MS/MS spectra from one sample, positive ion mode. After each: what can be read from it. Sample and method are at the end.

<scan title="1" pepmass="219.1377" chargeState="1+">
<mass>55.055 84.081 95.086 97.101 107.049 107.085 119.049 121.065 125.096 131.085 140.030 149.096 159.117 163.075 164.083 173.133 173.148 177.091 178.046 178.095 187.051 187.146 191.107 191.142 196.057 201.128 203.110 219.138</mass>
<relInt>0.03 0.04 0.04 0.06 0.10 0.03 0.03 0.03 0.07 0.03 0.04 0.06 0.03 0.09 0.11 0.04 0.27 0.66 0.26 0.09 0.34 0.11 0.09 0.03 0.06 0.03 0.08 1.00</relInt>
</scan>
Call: Losses from the precursor: C2H4 to 191.107, C3H6 to 177.091, C4H8 to 163.075. Ion formula C14H19O2+; adduct and structure open. RT = 164 s

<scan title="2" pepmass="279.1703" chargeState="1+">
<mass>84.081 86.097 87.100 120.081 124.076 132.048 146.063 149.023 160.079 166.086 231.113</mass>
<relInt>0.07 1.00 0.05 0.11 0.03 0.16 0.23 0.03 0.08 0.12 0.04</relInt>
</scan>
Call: Tentatively H-Ile-Phe, CCC(C)C(N)C(=O)NC(Cc1ccccc1)C(=O)O or a related isomer (C15H22N2O3, [M+H]+). Likely class: Carboxylic acids and derivatives. RT = 162 s.
Candidates for C15H22N2O3 [M+H]+, with the chance of each: H-Ile-Phe, CCC(C)C(N)C(=O)NC(Cc1ccccc1)C(=O)O: 14%; H-Leu-Phe-OH, CC(C)CC(N)C(=O)NC(Cc1ccccc1)C(=O)O: 4%; none of these: 82%

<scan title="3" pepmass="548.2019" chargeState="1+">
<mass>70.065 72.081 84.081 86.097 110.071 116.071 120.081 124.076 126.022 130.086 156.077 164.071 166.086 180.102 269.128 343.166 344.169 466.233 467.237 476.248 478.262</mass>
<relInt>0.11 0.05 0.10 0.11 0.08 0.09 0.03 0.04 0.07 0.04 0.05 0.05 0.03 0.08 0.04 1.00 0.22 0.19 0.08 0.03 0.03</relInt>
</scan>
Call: Likely formula C29H29N3O8 ([M+H]+, ion C29H30N3O8+). This scan alone may not settle the call. RT = 167 s.
Candidates for C29H29N3O8 [M+H]+, with the chance of each: CC(=O)NC1Cc2ccc(cc2)Oc2cc(ccc2O)CC(C(=O)O)N=C(O)C(Cc2ccc(O)cc2)N=C1O: 13%; CC(=O)NC1Cc2cccc(c2)Oc2cc(ccc2O)CC(C(=O)O)NC(=O)C(Cc2ccc(O)cc2)NC1=O: 11%; none of these: 76%

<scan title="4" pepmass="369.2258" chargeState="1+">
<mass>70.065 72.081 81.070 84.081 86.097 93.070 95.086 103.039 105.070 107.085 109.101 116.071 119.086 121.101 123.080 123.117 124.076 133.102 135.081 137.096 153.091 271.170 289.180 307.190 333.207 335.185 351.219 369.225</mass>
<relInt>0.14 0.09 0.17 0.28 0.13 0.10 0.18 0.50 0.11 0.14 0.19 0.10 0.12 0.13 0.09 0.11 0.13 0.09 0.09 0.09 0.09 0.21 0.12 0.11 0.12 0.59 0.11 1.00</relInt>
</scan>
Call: Losses from the precursor: 2 H2O to 333.207. By mass alone: 109.101 C8H13+, 103.039 C4H7O3+, 84.081 C5H10N+. Possible markers: 84.081 (lysine or pipecolate immonium). RT = 168 s

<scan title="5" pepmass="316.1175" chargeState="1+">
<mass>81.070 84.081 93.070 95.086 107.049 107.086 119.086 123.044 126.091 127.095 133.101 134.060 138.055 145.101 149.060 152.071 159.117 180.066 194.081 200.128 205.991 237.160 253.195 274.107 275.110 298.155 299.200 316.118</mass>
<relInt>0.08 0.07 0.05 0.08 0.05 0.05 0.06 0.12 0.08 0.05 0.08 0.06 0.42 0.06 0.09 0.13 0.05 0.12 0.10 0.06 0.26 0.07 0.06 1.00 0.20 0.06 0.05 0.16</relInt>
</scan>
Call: Losses from the precursor: C2H2O to 274.107. Likely formula C17H17NO5 ([M+H]+, ion C17H18NO5+). RT = 168 s

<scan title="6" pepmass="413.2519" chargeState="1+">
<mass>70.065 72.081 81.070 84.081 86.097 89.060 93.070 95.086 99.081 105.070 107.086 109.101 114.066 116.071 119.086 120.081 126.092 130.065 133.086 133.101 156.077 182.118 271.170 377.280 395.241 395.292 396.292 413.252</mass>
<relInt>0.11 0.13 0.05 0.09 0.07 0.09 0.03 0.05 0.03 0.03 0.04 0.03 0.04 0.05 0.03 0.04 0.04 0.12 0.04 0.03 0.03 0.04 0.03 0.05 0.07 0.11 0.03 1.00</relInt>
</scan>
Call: Losses from the precursor: H2O to 395.241. Tentative composition C23H33N4O3+. This scan alone may not settle the call. RT = 168 s

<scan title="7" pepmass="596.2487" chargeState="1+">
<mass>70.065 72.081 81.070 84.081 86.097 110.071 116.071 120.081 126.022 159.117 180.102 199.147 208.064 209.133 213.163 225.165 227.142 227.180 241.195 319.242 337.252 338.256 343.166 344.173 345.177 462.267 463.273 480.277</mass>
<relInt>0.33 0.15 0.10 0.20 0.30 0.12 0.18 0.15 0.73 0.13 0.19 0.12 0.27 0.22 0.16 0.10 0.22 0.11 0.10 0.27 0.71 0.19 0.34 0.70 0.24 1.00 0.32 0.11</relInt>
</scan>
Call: Likely formula C26H45NO10S2 ([M+H]+, ion C26H46NO10S2+). RT = 166 s.
Candidates for C26H45NO10S2 [M+H]+, with the chance of each: 3-Sulfocholyltaurine, CC(CCC(=O)NCCS(=O)(=O)O)C1CCC2C3C(O)CC4CC(OS(=O)(=O)O)CCC4(C)C3CC(O)C12C: 15%; none of these: 85%

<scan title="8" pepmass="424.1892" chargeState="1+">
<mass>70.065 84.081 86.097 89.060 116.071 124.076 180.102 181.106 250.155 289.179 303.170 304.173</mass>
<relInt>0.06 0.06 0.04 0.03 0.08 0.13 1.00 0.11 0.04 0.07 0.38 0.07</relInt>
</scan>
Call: By mass alone: 116.071 C5H10NO2+, 84.081 C5H10N+, 70.065 C4H8N+. Ranked ion formulas (unconfirmed): C20H30N3O5S+ 0.10. RT = 164 s

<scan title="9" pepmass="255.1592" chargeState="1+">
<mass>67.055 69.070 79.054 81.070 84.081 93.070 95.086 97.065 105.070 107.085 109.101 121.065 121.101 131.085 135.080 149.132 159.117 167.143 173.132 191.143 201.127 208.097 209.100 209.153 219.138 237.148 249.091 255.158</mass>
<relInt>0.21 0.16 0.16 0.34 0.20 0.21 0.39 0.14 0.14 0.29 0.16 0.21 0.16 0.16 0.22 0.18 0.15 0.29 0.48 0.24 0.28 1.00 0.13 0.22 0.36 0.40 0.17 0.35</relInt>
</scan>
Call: Losses from the precursor: H2O to 237.148, 2 H2O to 219.138, 3 H2O to 201.127, CH2O2 + H2O to 191.143. By mass alone: 107.085 C8H11+, 95.086 C7H11+, 81.070 C6H9+. RT = 164 s

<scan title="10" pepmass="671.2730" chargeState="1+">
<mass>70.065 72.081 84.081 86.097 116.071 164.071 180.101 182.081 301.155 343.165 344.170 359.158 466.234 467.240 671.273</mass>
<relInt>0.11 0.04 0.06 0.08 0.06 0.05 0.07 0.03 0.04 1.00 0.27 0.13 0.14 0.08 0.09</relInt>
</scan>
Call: By mass alone: 86.097 C5H12N+, 84.081 C5H10N+, 70.065 C4H8N+. RT = 167 s

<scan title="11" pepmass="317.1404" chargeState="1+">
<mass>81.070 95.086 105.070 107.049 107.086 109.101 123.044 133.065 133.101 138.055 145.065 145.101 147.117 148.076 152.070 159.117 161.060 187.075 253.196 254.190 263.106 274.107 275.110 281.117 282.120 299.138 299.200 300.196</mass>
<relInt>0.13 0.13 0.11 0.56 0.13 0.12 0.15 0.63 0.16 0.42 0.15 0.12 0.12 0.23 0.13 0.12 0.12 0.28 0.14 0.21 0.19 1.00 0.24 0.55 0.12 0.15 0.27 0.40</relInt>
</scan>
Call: By mass alone: 107.086 C8H11+, 95.086 C7H11+, 81.070 C6H9+. RT = 166 s

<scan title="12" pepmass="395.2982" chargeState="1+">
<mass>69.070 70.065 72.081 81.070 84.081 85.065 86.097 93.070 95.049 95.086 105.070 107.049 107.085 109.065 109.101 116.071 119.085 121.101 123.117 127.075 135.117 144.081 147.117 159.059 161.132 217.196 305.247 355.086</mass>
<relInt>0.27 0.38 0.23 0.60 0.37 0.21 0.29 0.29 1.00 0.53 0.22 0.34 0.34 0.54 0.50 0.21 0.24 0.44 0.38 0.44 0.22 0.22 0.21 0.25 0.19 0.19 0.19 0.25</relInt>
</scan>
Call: By mass alone: 109.101 C8H13+, 95.086 C7H11+, 81.070 C6H9+. RT = 163 s

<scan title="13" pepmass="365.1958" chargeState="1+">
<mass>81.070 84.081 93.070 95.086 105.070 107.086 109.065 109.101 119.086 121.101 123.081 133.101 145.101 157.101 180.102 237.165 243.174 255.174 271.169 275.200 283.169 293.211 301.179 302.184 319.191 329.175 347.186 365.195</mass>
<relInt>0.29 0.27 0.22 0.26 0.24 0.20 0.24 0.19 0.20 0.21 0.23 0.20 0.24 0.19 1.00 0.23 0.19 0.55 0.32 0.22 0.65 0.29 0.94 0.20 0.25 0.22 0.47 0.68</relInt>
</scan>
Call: Losses from the precursor: H2O to 347.186, 2 H2O to 329.175, CH2O2 to 319.191, CH2O2 + H2O to 301.179. By mass alone: 95.086 C7H11+, 84.081 C5H10N+, 81.070 C6H9+. Possible markers: 84.081 (lysine or pipecolate immonium). Ranked ion formulas (unconfirmed): C21H25N4O2+ 0.25. RT = 164 s

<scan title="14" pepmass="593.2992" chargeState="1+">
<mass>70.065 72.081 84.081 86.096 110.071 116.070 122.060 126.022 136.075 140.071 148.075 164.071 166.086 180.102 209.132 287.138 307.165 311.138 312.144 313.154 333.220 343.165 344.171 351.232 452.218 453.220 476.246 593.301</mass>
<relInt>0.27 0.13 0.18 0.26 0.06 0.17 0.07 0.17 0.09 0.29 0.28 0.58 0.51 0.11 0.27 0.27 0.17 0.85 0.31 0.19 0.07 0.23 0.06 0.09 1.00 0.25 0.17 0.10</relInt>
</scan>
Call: Likely formula C32H40N4O7 ([M+H]+, ion C32H41N4O7+). This scan alone may not settle the call. RT = 165 s

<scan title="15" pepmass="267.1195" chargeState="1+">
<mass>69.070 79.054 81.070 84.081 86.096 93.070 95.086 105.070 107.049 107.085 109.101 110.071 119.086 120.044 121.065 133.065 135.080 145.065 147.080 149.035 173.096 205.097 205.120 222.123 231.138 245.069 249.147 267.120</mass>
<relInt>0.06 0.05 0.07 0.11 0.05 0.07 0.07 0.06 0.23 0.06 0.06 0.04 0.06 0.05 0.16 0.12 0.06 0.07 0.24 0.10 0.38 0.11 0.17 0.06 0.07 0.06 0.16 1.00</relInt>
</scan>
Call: By mass alone: 95.086 C7H11+, 84.081 C5H10N+, 81.070 C6H9+. Possible markers: 84.081 (lysine or pipecolate immonium). RT = 162 s

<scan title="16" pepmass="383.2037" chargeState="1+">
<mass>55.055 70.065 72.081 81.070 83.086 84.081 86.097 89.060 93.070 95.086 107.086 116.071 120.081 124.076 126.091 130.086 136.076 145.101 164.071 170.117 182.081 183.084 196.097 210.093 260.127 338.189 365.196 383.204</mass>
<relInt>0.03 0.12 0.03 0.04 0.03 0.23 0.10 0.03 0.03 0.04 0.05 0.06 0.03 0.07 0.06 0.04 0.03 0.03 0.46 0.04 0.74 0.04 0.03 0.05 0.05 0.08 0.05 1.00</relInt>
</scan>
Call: By mass alone: 86.097 C5H12N+, 84.081 C5H10N+, 70.065 C4H8N+. Possible markers: 84.081 (lysine or pipecolate immonium), 70.065 (proline immonium). RT = 168 s

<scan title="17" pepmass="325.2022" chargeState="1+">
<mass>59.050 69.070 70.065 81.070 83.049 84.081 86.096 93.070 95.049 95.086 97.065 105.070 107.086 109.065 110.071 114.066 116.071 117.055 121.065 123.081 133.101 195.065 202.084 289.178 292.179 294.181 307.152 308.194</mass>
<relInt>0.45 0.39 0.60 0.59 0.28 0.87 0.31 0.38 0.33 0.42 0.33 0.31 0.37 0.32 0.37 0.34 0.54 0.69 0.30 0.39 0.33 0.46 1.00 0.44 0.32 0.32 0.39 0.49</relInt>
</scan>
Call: By mass alone: 117.055 C5H9O3+, 84.081 C5H10N+, 70.065 C4H8N+. Possible markers: 84.081 (lysine or pipecolate immonium), 70.065 (proline immonium). RT = 162 s

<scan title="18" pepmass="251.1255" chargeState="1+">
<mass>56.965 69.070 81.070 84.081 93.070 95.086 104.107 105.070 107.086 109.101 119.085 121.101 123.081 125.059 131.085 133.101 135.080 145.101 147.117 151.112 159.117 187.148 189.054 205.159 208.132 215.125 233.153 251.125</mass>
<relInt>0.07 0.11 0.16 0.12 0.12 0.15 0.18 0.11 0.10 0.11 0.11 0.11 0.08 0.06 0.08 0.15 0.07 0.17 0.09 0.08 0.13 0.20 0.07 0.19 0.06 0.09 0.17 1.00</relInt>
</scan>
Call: By mass alone: 145.101 C11H13+, 104.107 C5H14NO+, 81.070 C6H9+. Possible markers: 104.107 (choline). RT = 162 s

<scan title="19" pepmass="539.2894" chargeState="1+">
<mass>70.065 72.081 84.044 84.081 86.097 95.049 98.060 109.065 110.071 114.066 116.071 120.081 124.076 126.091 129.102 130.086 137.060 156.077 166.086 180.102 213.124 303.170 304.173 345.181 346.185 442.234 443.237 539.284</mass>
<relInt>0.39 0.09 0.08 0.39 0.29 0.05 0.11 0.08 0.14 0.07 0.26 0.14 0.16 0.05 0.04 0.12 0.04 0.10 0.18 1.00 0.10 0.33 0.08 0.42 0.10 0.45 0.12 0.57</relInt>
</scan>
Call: By mass alone: 86.097 C5H12N+, 84.081 C5H10N+, 70.065 C4H8N+. Possible markers: 86.097 (leucine or isoleucine immonium), 84.081 (lysine or pipecolate immonium), 70.065 (proline immonium). RT = 162 s

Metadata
Source: Mus musculus
MS platform: Q Exactive
Study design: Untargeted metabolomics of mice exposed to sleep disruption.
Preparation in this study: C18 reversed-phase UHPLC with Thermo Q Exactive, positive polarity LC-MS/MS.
Treatment: sleep disruption (group not specified)
Strain: C57BL/6N
Method: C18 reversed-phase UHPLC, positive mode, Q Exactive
Project: ONR MouseStudy
